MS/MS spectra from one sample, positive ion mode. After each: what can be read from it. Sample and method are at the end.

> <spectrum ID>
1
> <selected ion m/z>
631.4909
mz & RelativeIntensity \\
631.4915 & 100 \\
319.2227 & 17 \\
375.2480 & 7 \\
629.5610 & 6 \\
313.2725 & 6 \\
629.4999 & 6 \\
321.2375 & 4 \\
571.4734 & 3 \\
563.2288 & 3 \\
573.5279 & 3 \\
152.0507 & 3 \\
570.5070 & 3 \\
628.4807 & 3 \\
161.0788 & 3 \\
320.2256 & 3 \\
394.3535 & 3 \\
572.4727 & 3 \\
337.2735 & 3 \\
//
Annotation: Mass differences fit C2H4O2 to 571.4734. RT 647 s.

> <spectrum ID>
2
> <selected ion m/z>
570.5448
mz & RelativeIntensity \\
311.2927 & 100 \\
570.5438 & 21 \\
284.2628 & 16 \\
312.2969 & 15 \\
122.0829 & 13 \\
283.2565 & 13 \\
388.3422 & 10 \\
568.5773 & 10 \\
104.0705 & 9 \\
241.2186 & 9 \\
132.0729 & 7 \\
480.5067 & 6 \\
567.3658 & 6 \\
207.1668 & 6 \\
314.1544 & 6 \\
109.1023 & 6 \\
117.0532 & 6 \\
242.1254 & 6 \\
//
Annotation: Tentative formulas, best first: C35H72NO4+ (32% of fragment height). By mass alone: 117.0532 C5H9O3+, 104.0705 C4H10NO2+. RT 614 s.

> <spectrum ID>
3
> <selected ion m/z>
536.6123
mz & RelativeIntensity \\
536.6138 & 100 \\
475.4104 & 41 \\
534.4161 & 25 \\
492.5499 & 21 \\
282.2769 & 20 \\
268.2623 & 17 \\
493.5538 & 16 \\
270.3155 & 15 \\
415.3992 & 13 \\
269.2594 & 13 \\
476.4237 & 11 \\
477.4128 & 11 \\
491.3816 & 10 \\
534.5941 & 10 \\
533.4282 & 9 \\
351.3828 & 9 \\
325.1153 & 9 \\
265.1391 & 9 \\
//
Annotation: No confident match or formula. RT 578 s.

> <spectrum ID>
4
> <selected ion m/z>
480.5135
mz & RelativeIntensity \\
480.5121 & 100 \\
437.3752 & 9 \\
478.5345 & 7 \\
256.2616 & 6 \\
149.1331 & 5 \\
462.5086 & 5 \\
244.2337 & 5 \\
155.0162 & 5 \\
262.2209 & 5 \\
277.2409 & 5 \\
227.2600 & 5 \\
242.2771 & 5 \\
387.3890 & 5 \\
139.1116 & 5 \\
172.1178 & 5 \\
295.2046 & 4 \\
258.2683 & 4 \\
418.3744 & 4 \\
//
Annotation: Ion formula probably C32H66NO+. A better scan would help confirm this. RT 595 s.

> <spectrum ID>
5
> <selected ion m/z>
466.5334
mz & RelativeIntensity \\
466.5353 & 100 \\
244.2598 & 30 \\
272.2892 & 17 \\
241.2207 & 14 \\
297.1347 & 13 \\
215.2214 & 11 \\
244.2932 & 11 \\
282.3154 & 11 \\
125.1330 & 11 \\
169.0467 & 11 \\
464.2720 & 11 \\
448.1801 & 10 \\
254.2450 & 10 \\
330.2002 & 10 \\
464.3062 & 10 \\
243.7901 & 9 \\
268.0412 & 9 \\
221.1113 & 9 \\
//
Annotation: Ion formula probably C32H68N+. A better scan would help confirm this. Some main peaks are unassigned, so the spectrum may be mixed. RT 691 s.

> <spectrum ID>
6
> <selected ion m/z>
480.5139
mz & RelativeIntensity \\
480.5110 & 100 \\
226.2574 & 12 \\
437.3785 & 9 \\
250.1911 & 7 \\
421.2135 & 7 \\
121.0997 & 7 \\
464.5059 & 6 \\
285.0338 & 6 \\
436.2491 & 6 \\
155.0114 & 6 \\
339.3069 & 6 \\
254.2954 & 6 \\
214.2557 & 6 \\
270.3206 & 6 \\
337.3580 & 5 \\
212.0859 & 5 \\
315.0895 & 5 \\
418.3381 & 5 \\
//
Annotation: Ion formula probably C32H66NO+. A better scan would help confirm this. RT 594 s.

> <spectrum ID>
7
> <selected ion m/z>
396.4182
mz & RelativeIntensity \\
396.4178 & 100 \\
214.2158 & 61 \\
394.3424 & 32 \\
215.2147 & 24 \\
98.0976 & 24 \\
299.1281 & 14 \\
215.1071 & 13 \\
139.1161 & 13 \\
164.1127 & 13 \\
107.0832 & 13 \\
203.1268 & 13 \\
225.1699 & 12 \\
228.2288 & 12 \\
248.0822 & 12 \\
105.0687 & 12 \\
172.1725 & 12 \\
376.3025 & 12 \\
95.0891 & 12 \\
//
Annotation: Ion formula probably C26H54NO+. Some main peaks are unassigned, so the spectrum may be mixed. RT 622 s.

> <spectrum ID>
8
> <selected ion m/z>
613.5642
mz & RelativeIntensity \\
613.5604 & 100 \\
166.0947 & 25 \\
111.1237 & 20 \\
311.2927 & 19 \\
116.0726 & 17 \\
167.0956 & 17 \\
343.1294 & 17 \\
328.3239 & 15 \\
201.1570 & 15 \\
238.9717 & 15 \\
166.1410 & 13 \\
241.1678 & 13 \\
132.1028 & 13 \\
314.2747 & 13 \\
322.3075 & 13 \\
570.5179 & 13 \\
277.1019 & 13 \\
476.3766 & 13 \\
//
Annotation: Ion formula probably C38H74N2NaO2+. This ion alone may not settle the call. RT 642 s.

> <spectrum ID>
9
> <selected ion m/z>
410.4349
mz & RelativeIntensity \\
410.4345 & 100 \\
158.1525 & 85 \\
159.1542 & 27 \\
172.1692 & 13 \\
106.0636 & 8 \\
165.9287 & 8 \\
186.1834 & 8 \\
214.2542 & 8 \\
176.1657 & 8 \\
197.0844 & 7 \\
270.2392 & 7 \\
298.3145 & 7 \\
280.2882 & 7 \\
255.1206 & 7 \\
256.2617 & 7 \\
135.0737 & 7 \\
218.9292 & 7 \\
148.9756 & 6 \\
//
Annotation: Ion formula probably C27H56NO+. A better scan would help confirm this. RT 706 s.
Peak assignments: m/z 410.4345 C27H56NO+ precursor; m/z 256.2617 C16H34NO+; m/z 186.1834 C11H24NO+; m/z 172.1692 C10H22NO+; m/z 158.1525 C9H20NO+

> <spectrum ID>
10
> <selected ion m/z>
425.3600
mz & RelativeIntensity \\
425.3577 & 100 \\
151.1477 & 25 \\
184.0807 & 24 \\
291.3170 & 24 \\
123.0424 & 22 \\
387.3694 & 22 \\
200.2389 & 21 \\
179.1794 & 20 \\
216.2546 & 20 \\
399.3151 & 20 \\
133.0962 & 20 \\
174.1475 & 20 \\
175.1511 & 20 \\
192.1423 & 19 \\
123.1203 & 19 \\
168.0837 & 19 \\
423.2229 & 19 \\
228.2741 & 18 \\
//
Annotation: Ion formula probably C26H49O4+. RT 570 s.

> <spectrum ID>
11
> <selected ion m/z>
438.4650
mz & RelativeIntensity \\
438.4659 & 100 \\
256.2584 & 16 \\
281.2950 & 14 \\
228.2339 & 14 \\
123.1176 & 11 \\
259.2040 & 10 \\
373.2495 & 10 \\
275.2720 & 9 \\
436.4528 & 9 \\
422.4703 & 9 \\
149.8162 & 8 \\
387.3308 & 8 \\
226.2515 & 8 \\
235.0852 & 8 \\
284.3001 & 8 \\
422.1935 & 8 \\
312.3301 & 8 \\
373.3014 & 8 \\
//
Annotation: Ion formula probably C29H60NO+. A better scan would help confirm this. RT 695 s.

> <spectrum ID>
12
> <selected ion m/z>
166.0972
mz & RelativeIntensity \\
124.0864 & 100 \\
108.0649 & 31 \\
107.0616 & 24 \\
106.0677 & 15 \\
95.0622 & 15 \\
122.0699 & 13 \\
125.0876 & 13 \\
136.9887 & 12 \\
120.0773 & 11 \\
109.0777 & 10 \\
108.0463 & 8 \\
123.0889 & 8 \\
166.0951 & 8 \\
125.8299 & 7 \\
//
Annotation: Ion formula probably C8H12N3O+. A better scan would help confirm this. RT 678 s.

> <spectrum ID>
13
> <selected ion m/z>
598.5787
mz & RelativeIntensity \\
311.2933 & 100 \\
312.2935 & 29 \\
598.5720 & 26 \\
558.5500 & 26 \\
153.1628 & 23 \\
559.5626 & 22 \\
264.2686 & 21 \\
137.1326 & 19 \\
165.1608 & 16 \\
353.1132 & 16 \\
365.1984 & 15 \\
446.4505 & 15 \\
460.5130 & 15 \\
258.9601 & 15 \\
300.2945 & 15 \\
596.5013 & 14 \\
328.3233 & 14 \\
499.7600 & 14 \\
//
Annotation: By mass alone: 153.1628 C11H21+, 137.1326 C10H17+. RT 697 s.

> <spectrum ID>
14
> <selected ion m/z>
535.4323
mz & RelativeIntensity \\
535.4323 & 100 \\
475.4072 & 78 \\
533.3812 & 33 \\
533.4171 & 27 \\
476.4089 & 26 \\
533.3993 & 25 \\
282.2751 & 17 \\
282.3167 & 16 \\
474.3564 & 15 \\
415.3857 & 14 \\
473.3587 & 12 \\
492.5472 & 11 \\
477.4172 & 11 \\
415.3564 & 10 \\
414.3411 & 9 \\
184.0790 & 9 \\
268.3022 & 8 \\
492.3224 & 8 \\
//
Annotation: No confident match or formula. RT 581 s.

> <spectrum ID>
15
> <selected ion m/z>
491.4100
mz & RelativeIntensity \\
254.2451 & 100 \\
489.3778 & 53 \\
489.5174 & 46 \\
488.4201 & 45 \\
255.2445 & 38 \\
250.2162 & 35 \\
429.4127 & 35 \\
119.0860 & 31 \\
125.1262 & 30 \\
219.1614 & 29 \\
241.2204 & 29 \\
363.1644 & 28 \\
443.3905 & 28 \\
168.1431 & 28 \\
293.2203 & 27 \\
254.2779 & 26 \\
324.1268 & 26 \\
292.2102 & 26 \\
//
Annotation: By mass alone: 119.0860 C9H11+. RT 651 s.

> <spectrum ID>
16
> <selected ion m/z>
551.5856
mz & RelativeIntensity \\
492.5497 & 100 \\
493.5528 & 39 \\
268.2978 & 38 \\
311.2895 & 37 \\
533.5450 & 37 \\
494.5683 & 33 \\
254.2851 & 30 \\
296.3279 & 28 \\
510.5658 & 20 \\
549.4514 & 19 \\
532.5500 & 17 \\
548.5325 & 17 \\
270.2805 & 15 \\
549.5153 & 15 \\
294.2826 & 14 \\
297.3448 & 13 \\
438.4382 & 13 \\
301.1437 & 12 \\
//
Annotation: Tentative formulas, best first: C36H75N2O+ (41% of fragment height). RT 666 s.

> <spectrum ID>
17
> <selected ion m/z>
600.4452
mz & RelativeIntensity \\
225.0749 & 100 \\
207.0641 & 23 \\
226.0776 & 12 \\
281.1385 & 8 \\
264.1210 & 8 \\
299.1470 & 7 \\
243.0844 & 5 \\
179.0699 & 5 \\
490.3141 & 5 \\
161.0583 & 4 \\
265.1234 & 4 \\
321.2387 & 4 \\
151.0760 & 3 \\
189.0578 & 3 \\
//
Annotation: Ion formula probably C33H62NO8+. RT 585 s.
Peak assignments: m/z 299.1470 C15H23O6+; m/z 281.1385 C15H21O5+; m/z 264.1210 C14H18NO4+; m/z 243.0844 C11H15O6+; m/z 225.0749 C11H13O5+; m/z 207.0641 C11H11O4+; m/z 179.0699 C10H11O3+

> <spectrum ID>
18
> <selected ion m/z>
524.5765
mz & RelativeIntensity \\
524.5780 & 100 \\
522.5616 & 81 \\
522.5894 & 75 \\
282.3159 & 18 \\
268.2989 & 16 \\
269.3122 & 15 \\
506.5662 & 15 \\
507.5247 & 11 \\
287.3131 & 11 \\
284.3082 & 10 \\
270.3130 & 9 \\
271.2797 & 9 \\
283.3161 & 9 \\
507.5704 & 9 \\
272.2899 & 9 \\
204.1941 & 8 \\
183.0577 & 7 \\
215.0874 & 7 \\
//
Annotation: Ion formula probably C35H74NO+. A better scan would help confirm this. RT 689 s.

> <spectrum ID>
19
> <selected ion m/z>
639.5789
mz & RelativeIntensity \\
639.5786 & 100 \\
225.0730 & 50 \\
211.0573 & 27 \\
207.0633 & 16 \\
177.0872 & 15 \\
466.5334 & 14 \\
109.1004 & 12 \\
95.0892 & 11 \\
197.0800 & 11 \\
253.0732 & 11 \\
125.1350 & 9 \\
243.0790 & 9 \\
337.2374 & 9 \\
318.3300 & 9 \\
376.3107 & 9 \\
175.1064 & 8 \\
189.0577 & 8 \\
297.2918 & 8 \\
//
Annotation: Ion formula probably C42H75N2O2+. This ion alone may not settle the call. Some main peaks are unassigned, so the spectrum may be mixed. RT 628 s.

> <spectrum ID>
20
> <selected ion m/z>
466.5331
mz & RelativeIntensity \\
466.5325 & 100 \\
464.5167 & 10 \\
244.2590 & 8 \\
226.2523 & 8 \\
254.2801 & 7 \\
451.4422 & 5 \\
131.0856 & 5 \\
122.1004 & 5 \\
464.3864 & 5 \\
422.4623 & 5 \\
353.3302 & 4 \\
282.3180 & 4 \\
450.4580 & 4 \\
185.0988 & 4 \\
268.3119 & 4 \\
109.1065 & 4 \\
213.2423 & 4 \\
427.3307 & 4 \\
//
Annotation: Ion formula probably C32H68N+. RT 609 s.

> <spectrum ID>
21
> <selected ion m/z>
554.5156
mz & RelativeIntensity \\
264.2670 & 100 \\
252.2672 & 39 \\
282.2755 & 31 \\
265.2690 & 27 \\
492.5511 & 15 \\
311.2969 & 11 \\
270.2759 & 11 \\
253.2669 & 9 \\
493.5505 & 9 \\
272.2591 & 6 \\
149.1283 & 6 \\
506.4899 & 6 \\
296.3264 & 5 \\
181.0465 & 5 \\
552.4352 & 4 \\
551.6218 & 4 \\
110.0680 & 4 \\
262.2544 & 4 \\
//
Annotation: Tentatively the lipid Cer 34:1;O3 (C34H67NO4, [M+H]+). A better scan would help confirm this. RT 649 s.
Peak assignments: m/z 506.4899 C33H64NO2+ (loss of CH4O2); m/z 272.2591 C16H34NO2+; m/z 264.2670 C18H34N+; m/z 252.2672 C17H34N+

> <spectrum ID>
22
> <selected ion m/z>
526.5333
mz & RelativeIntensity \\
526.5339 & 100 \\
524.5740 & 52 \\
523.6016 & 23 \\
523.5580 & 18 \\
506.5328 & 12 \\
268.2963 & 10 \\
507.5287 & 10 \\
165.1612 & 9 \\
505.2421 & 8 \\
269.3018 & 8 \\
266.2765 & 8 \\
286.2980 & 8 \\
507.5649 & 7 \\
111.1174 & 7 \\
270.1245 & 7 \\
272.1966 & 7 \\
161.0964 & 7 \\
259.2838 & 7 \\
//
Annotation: By mass alone: 111.1174 C8H15+. RT 668 s.

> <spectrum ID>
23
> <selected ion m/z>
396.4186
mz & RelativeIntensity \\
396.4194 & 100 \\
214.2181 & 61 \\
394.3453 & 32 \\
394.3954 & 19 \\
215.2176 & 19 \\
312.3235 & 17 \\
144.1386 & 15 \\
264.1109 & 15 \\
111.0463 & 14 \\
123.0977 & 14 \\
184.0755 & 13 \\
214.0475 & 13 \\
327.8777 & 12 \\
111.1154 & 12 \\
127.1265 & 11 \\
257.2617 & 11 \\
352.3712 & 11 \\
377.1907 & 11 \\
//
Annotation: Ion formula probably C26H54NO+. A better scan would help confirm this. RT 621 s.

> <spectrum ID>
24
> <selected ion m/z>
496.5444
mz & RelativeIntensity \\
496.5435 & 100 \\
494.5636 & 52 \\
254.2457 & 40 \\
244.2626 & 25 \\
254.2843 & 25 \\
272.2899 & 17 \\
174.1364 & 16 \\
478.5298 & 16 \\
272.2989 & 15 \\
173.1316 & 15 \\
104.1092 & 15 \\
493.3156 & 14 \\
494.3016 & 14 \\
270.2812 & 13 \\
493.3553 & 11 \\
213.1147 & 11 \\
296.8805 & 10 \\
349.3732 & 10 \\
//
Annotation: By mass alone: 173.1316 C13H17+. RT 562 s.

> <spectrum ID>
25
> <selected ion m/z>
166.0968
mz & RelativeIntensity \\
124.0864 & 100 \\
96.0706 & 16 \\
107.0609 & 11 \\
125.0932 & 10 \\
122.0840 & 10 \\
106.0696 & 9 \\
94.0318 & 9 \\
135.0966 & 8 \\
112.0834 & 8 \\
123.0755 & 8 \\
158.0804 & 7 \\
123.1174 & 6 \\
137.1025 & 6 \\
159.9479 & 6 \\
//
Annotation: Ion formula probably C8H12N3O+. RT 584 s.
Peak assignments: m/z 124.0864 C6H10N3+ (loss of C2H2O); m/z 107.0609 C6H7N2+ (loss of C2H5NO)
Possible structures for C8H11N3O [M+H]+ (probability): CC(=O)Nc1nc(N)ccc1C (in silico): 0.10; none of these: 0.90

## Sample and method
Organism: Homo sapiens
MS platform: maXis
Run details: material: cystic fibrosis sputum; treatment: culture in medium at set pH; dose: pH 8.5; clinical group: cystic fibrosis
Dataset: WinCF pH Experiment Dec 2015
Tags: Cystic Fibrosis
